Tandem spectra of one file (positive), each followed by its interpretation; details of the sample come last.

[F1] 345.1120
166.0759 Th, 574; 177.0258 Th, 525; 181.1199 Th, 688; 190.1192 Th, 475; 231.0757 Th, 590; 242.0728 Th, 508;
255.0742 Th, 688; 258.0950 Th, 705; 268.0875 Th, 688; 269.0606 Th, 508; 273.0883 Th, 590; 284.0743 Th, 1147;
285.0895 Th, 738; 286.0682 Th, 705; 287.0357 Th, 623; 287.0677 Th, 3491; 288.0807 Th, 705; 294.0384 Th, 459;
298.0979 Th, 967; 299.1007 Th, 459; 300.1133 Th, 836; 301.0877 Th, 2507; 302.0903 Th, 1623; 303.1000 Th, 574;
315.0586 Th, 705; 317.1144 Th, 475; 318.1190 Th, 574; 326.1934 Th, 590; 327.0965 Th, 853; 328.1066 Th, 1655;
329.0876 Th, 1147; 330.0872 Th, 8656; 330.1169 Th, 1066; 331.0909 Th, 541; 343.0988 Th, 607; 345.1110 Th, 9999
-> Best ion formula, uncertain: C22H17O4+. This scan alone may not settle the call. Retention 14.3 min.

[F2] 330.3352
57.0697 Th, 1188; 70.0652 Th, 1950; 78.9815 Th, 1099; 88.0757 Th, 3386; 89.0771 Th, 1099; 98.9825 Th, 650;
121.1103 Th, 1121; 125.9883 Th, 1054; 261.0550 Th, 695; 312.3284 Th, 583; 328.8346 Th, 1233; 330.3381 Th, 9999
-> Fragments with one fitting formula: 88.0757 C4H10NO+, 70.0652 C4H8N+, 57.0697 C4H9+. No formula scored well. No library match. Retention 15.9 min.

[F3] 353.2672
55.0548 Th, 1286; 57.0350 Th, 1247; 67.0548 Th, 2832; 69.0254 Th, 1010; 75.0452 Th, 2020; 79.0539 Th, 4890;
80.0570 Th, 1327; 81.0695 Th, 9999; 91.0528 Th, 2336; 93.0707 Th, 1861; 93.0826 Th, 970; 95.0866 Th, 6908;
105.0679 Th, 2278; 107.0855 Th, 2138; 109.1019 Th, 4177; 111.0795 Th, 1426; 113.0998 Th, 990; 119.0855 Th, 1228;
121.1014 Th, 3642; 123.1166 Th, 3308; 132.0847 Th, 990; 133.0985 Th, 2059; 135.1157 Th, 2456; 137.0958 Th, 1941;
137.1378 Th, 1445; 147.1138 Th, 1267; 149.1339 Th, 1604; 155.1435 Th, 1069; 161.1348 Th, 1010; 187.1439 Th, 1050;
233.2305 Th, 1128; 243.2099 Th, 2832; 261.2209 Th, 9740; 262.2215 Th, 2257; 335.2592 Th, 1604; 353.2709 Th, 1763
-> Probably MG 18:3, C21H36O4, as [M+H]+. Confidence 0.89. Retention 16.1 min.
Peak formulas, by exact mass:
55.0548 C4H7+
67.0548 C5H7+
79.0539 C6H7+
81.0695 C6H9+
107.0855 C8H11+
111.0795 C7H11O+
119.0855 C9H11+
121.1014 C9H13+
123.1166 C9H15+
135.1157 C10H15+
137.0958 C9H13O+
155.1435 C10H19O+
243.2099 C18H27+
261.2209 C18H29O+ (loss of C3H8O3)
353.2709 precursor

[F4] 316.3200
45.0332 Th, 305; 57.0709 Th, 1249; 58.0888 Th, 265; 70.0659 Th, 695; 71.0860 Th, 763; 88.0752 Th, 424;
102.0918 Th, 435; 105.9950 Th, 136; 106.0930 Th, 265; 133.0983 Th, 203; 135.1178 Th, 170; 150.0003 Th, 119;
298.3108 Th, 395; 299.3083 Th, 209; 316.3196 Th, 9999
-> Ion C19H42NO2+, likely [M+H]+ of C19H41NO2; structure open. Confidence 0.95. Retention 15.1 min.
Peak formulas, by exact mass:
45.0332 C2H5O+
70.0659 C4H8N+
71.0860 C5H11+
88.0752 C4H10NO+
102.0918 C5H12NO+
298.3108 C19H40NO+ (loss of H2O)
316.3196 precursor
Structure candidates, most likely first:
34% 2-[2-hydroxyethyl(pentadecyl)amino]ethanol, CCCCCCCCCCCCCCCN(CCO)CCO as [M+H]+
12% FA 19:0, CCCCCCCCCCCCCCCCCCC(=O)O as [M+NH4]+
7% Methyl stearate, CCCCCCCCCCCCCCCCCC(=O)OC as [M+NH4]+
47% none of these

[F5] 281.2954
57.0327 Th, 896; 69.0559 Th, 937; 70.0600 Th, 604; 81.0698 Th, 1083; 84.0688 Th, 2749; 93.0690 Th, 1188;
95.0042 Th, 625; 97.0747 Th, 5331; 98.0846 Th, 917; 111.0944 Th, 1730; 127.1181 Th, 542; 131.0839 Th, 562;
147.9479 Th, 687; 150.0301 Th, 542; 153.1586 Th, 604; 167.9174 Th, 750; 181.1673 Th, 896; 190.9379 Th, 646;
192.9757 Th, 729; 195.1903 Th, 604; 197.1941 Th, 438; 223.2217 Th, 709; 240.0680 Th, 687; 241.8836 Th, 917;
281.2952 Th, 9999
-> Best ion formula, uncertain: C18H37N2+. This scan alone may not settle the call. Retention 16.0 min.

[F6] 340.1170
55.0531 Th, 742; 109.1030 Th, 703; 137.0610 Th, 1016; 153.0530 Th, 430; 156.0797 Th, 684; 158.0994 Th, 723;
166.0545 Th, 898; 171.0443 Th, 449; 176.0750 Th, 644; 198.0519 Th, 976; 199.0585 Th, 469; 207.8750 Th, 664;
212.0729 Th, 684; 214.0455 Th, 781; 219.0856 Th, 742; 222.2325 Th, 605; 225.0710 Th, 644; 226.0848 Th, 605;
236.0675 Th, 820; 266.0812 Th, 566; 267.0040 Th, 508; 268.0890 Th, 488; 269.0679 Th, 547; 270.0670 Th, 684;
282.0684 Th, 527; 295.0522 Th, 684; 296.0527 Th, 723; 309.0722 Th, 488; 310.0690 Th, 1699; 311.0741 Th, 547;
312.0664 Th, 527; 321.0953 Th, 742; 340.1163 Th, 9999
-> Best ion formula, uncertain: C19H18NO5+. Retention 15.1 min.

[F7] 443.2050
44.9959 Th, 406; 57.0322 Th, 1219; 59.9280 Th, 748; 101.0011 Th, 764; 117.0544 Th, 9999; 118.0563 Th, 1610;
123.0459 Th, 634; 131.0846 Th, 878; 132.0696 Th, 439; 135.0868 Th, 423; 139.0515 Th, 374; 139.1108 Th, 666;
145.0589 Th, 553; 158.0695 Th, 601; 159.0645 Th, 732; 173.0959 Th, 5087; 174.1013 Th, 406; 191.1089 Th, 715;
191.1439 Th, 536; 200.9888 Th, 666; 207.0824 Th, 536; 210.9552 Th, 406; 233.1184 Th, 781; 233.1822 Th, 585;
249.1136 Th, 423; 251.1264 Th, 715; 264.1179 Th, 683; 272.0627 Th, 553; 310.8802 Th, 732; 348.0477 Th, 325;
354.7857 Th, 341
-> Best ion formula, uncertain: C25H31O7+. Confidence 0.59. Retention 14.9 min.
Peak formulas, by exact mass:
117.0544 C5H9O3+
131.0846 C10H11+
139.1108 C9H15O+
159.0645 C7H11O4+
173.0959 C12H13O+
251.1264 C14H19O4+
Structure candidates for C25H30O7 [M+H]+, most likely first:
19% CC=C(C)C(=O)OC1CC(C)=C2C(=O)C=C(C)C2C2OC(=O)C(C)(OC(=O)C(C)=CC)C12
81% none of these

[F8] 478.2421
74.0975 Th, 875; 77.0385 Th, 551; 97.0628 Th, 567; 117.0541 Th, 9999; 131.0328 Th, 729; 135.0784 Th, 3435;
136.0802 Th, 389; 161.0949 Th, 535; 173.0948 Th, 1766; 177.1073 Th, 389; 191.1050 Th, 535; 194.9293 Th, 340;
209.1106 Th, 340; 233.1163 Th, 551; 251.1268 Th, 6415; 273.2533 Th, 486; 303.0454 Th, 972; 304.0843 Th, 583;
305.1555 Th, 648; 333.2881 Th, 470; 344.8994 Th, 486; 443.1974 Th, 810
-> Fragments with one fitting formula: 117.0541 C5H9O3+, 77.0385 C6H5+. No formula scored well. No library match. Retention 14.8 min.

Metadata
Sample origin: Nepenthes x ventrata
Instrument: Bruker Daltonics maXis series
Sample metadata: method: concentrated injection, positive mode; treatment: fed Drosophila melanogaster; material: leaf blade; time: 72 h; extract: polar (methanol buffer)
Study: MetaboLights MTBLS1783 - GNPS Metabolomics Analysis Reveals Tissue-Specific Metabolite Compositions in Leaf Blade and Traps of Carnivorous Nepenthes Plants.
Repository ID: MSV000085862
